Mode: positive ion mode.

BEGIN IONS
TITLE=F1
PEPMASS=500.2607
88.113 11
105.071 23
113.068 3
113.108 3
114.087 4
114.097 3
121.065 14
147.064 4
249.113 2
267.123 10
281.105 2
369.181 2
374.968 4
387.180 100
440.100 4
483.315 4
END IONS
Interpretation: Fragments with one fitting formula: 105.071 C8H9+, 88.113 C5H14N+. RT = 32 s

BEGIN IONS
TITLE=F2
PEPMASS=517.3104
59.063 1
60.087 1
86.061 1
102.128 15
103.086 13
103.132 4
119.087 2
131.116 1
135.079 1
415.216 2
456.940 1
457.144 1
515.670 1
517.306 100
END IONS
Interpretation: Fragments with one fitting formula: 103.086 C4H11N2O+, 102.128 C6H16N+. RT = 37 s

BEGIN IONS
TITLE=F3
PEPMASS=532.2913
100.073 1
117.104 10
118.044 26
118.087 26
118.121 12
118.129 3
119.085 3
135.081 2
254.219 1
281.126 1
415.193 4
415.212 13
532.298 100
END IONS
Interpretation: Fragments with one fitting formula: 135.081 C9H11O+, 119.085 C9H11+, 118.087 C5H12NO2+. RT = 40 s

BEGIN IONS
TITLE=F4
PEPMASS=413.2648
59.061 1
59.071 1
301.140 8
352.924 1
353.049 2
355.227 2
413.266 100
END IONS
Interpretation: Tentative composition C24H38NaO4+. Class: Benzene and substituted derivatives. RT = 57 s.
Candidates for C24H38O4 [M+Na]+, with the chance of each: Dioctyl Phthalate, CCCCCCCCOC(=O)c1ccccc1C(=O)OCCCCCCCC 30%; none of these 70%
Peak formulas, by exact mass: 413.266: C24H38NaO4+ (precursor); 301.140: C16H22NaO4+ (loss of C8H16)

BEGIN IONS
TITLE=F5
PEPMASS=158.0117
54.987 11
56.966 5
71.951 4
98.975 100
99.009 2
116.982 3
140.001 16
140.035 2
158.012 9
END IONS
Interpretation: Likely inorganic or metal-containing ion. RT = 72 s

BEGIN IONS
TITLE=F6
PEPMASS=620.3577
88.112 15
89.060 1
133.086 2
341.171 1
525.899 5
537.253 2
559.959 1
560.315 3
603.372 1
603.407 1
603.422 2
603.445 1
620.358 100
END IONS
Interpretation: Fragments with one fitting formula: 89.060 C4H9O2+, 88.112 C5H14N+. RT = 75 s

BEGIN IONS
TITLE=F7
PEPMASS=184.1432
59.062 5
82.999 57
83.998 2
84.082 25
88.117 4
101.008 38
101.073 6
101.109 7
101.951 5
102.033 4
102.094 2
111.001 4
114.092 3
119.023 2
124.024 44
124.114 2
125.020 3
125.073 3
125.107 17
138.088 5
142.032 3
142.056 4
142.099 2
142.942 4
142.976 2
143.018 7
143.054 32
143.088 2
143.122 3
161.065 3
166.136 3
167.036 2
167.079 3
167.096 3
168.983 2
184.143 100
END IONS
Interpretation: Tentative composition C9H18N3O+. This spectrum alone may not be enough to confirm it. RT = 90 s

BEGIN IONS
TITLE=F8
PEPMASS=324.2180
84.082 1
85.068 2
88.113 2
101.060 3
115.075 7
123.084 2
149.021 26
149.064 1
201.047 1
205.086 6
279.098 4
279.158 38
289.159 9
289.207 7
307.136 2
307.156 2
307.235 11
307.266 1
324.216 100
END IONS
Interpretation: Tentative composition C18H30NO4+. This spectrum alone may not be enough to confirm it. RT = 92 s

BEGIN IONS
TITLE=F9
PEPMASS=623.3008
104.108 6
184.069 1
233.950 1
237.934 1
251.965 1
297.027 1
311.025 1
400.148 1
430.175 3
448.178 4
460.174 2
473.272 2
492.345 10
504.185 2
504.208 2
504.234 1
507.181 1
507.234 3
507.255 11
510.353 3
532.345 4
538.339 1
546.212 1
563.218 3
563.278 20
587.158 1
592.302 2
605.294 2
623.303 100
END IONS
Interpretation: Mass differences fit C2H4O2 to 563.278. Fragments with one fitting formula: 104.108 C5H14NO+. Commonly read as 104.108 (choline), though other structures fit. RT = 124 s

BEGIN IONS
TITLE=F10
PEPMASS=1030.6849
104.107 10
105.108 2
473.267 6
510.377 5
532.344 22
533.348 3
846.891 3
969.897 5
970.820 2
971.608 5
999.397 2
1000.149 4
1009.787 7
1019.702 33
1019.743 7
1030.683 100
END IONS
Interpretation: Mass differences fit C3H9N to 971.608. Fragments with one fitting formula: 104.107 C5H14NO+. Commonly read as 104.107 (choline), though other structures fit. RT = 125 s

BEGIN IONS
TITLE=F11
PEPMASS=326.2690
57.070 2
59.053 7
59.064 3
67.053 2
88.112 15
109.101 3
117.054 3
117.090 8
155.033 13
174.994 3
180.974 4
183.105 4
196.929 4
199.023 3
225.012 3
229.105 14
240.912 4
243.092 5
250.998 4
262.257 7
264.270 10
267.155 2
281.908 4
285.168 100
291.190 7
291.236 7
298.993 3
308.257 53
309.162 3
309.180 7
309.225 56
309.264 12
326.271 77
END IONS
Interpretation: Mass differences fit H2O to 308.257. Fragments with one fitting formula: 88.112 C5H14N+. RT = 139 s

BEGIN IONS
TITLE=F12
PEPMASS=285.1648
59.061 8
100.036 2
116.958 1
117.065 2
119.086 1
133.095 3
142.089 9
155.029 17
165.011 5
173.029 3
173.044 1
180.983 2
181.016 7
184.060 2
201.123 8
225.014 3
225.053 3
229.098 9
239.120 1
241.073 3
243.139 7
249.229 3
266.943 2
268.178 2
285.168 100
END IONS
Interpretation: Fragments with one fitting formula: 59.061 C2H7N2+. RT = 144 s

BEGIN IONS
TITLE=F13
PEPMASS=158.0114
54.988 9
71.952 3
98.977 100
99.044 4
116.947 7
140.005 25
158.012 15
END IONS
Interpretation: Likely inorganic or metal-containing ion. RT = 146 s

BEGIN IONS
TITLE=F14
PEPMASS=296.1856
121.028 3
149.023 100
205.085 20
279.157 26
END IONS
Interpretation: [M+NH4]+ of C16H22O4; probably Dibutyl phthalate, CCCCOC(=O)c1ccccc1C(=O)OCCCC or a near isomer. This scan alone may not settle the call. RT = 147 s.
Candidates for C16H22O4 [M+NH4]+, with the chance of each: Dibutyl phthalate, CCCCOC(=O)c1ccccc1C(=O)OCCCC 72%; none of these 28%
Peak formulas, by exact mass: 279.157: C16H23O4+ (loss of NH3); 149.023: C8H5O3+ (loss of C8H21NO)

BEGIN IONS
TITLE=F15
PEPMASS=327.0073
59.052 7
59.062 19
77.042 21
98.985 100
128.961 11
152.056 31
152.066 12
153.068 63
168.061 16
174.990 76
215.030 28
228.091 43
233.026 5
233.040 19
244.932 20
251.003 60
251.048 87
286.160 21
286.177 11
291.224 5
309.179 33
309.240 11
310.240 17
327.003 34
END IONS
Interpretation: Tentative composition C9H19Cl3O4P+. RT = 147 s

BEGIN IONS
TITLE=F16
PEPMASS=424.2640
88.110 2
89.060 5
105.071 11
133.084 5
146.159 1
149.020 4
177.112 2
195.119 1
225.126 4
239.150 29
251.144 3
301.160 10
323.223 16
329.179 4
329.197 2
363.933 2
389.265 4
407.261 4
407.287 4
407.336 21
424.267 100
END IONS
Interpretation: Fragments with one fitting formula: 105.071 C8H9+, 89.060 C4H9O2+. Commonly read as 89.060 (polyethylene glycol unit), though other structures fit. RT = 153 s

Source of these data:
Source: Homo sapiens
Sample: run type: standard; material: lipid standards; method: reversed-phase LC-MS positive mode QTOF
Dataset: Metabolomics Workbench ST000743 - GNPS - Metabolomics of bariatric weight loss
